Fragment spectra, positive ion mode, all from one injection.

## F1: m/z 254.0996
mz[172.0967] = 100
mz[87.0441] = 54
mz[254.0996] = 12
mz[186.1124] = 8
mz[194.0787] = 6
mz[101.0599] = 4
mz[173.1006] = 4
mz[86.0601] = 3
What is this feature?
Tentatively 2-[acetyl(2-acetyloxyethyl)amino]ethyl acetate, CC(=O)OCCN(CCOC(C)=O)C(C)=O (C10H17NO5, [M+Na]+). Confidence 0.65. tR 8.0 min.
Annotated peaks: m/z 254.0996 C10H17NNaO5+ precursor | m/z 194.0787 C8H13NNaO3+ | m/z 186.1124 C9H16NO3+ | m/z 172.0967 C8H14NO3+ | m/z 101.0599 C5H9O2+ | m/z 87.0441 C4H7O2+
Possible structures for C10H17NO5 [M+Na]+ (probability): 2-[acetyl(2-acetyloxyethyl)amino]ethyl acetate, CC(=O)OCCN(CCOC(C)=O)C(C)=O, p=0.65 | none of these, p=0.35

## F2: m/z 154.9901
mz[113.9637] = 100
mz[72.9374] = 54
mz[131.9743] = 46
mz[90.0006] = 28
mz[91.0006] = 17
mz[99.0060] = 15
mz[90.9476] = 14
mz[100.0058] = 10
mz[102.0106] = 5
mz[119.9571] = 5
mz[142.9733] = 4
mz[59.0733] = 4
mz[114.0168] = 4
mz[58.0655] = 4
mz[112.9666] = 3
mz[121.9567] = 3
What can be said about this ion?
Likely iron adduct ion: FeC4H7N2O+. Confidence 0.93. tR 8.0 min.

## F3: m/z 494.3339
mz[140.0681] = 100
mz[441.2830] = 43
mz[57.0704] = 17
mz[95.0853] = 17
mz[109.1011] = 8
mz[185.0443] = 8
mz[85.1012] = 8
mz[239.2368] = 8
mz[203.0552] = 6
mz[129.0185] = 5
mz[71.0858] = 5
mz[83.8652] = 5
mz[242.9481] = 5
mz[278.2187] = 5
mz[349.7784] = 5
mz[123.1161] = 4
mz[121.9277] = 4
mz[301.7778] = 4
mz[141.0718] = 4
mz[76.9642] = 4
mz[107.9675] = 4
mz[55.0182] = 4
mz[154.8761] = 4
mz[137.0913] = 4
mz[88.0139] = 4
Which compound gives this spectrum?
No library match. No formula scored well. Low-mass fragments fit 129.0185 C5H5O4+, 109.1011 C8H13+, 95.0853 C7H11+, 85.1012 C6H13+, 57.0704 C4H9+. tR 7.9 min.

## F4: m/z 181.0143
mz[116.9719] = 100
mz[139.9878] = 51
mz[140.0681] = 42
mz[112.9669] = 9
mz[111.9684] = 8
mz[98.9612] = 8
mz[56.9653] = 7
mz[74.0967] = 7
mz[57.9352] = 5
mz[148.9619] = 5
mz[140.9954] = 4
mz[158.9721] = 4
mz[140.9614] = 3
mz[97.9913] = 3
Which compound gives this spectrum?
Likely inorganic or metal-containing ion. Confidence 0.80. tR 7.9 min.

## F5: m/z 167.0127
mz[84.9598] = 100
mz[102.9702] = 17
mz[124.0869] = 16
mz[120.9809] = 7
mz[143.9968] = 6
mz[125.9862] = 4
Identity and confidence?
Likely calcium adduct ion: CaC5H7N2O2+. Confidence 0.89. tR 8.0 min.

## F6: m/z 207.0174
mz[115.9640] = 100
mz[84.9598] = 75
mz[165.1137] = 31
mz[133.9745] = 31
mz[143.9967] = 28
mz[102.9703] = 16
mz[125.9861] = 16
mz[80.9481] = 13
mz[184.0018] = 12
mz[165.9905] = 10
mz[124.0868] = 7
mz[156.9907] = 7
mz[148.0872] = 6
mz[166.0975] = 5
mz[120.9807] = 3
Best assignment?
Likely inorganic or metal-containing ion. This scan alone may not settle the call. Confidence 0.78. tR 8.0 min.

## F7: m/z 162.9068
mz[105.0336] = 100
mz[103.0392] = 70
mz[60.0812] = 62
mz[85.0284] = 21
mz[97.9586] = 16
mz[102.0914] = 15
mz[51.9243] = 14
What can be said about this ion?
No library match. No formula scored well. tR 7.9 min.

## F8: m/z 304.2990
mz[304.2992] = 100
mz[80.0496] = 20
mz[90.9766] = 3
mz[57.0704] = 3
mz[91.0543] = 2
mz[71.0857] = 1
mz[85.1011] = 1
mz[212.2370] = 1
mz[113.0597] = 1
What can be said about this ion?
[M]+ of C21H38N; a weak lead is Benzododecinium, CCCCCCCCCCCC[N+](C)(C)Cc1ccccc1 or something close to it. Confidence 0.51. tR 7.9 min.
Annotated peaks: m/z 304.2992 C21H38N+ precursor | m/z 91.0543 C7H7+ | m/z 85.1011 C6H13+ | m/z 80.0496 C5H6N+ | m/z 71.0857 C5H11+ | m/z 57.0704 C4H9+
Possible structures for C21H38N [M]+ (probability): Benzododecinium, CCCCCCCCCCCC[N+](C)(C)Cc1ccccc1, p=0.51 | Cetylpyridinium, CCCCCCCCCCCCCCCC[n+]1ccccc1, p=0.10 | none of these, p=0.39

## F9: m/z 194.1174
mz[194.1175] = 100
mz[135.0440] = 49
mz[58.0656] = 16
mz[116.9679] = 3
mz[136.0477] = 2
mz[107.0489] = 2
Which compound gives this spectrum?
Tentatively (4-carboxyphenyl)methyl-trimethylazanium, C[N+](C)(C)Cc1ccc(C(=O)O)cc1 (C11H16NO2, [M]+). Confidence 0.58. tR 7.9 min.
Annotated peaks: m/z 194.1175 C11H16NO2+ precursor | m/z 135.0440 C8H7O2+ | m/z 58.0656 C3H8N+
Possible structures for C11H16NO2 [M]+ (probability): (4-carboxyphenyl)methyl-trimethylazanium, C[N+](C)(C)Cc1ccc(C(=O)O)cc1, p=0.58 | (3-carboxyphenyl)methyl-trimethylazanium, C[N+](C)(C)Cc1cccc(C(=O)O)c1, p=0.06 | none of these, p=0.36

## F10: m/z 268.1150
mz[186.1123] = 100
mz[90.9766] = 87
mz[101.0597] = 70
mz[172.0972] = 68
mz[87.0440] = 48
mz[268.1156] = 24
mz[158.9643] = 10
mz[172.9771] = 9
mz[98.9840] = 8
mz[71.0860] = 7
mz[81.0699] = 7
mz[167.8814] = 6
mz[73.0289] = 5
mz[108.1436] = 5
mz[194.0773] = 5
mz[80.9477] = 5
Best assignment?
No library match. No formula scored well. Low-mass fragments fit 172.0972 C8H14NO3+, 101.0597 C5H9O2+, 87.0440 C4H7O2+, 81.0699 C6H9+, 73.0289 C3H5O2+, 71.0860 C5H11+. tR 7.9 min.

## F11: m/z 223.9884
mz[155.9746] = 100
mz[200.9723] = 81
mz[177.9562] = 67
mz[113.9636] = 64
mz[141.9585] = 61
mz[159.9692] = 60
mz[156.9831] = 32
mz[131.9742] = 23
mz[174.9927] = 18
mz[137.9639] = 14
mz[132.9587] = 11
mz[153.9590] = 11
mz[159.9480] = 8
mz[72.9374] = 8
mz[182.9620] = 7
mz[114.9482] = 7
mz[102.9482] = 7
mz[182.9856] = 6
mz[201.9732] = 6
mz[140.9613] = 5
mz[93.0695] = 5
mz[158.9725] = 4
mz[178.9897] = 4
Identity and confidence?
Likely inorganic or metal-containing ion. Confidence 0.80. tR 7.8 min.

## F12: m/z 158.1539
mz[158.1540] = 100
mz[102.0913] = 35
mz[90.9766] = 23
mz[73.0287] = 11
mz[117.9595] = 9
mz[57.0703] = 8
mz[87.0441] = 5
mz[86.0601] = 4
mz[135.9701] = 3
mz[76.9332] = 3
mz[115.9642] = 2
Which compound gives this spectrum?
Tentative composition C9H20NO+. tR 8.0 min.

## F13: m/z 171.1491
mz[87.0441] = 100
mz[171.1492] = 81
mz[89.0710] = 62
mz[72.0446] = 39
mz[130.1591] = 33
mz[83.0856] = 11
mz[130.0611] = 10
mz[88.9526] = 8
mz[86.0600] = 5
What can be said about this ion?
Ion C9H19N2O+, likely [M+H]+ of C9H18N2O; structure open. tR 8.0 min.

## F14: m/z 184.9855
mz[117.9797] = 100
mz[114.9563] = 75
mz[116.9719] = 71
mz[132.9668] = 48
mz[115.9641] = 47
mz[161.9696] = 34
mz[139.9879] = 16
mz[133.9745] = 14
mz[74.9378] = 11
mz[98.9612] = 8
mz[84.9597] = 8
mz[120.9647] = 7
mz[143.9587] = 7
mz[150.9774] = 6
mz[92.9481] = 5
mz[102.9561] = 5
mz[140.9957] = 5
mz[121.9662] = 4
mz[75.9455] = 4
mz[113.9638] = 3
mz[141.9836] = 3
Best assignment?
Likely inorganic or metal-containing ion. Confidence 0.80. tR 8.0 min.

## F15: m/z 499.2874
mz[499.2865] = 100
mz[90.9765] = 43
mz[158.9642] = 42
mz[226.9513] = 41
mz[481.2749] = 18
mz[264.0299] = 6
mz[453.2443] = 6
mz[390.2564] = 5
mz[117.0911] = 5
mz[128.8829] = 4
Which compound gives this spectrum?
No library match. No formula scored well. Mass differences fit C2H6O to 453.2443. Low-mass fragments fit 117.0911 C6H13O2+. tR 7.9 min.

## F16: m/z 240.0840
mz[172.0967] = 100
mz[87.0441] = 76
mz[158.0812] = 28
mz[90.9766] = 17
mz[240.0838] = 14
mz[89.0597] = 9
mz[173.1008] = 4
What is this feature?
Tentative composition C9H15NNaO5+. This ion alone may not settle the call. Confidence 0.89. tR 7.9 min.
Annotated peaks: m/z 240.0838 C9H15NNaO5+ precursor | m/z 172.0967 C8H14NO3+ | m/z 158.0812 C7H12NO3+ | m/z 89.0597 C4H9O2+ | m/z 87.0441 C4H7O2+

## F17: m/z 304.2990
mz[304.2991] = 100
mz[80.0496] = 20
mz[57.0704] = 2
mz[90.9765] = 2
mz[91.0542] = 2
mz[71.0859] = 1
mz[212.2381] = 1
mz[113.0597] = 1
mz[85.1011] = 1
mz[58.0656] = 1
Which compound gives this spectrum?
[M]+ of C21H38N; a weak lead is Benzododecinium, CCCCCCCCCCCC[N+](C)(C)Cc1ccccc1 or something close to it. Confidence 0.51. tR 8.1 min.
Annotated peaks: m/z 304.2991 C21H38N+ precursor | m/z 212.2381 C14H30N+ | m/z 91.0542 C7H7+ | m/z 80.0496 C5H6N+ | m/z 71.0859 C5H11+ | m/z 57.0704 C4H9+
Possible structures for C21H38N [M]+ (probability): Benzododecinium, CCCCCCCCCCCC[N+](C)(C)Cc1ccccc1, p=0.51 | Cetylpyridinium, CCCCCCCCCCCCCCCC[n+]1ccccc1, p=0.10 | none of these, p=0.39

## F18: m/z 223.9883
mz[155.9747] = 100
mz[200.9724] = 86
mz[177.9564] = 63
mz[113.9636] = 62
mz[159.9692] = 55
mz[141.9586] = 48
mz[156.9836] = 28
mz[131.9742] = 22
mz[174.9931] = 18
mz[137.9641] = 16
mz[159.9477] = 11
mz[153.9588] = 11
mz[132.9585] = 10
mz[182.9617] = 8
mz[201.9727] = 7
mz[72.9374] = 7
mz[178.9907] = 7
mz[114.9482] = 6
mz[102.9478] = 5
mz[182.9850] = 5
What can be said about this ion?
Likely inorganic or metal-containing ion. Confidence 0.80. tR 8.0 min.

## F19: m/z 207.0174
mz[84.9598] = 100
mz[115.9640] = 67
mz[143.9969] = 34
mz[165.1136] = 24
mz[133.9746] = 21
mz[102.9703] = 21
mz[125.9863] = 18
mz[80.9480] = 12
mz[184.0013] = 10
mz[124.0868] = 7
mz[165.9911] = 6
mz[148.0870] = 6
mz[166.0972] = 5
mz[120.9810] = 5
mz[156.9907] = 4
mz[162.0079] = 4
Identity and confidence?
Likely inorganic or metal-containing ion. Confidence 0.80. tR 7.8 min.

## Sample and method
Source given for the study: food metagenome
Acquired on: maXis
Study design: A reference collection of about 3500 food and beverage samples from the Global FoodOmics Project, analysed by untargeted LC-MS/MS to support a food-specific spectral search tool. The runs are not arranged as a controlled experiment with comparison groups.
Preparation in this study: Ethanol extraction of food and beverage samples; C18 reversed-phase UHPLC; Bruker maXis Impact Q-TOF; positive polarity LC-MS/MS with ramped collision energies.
Material: food and beverage
Method: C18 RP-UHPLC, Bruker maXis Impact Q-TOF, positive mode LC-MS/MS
Extract: ethanol
Data set: Global Foodomics dataset 3500
Accession: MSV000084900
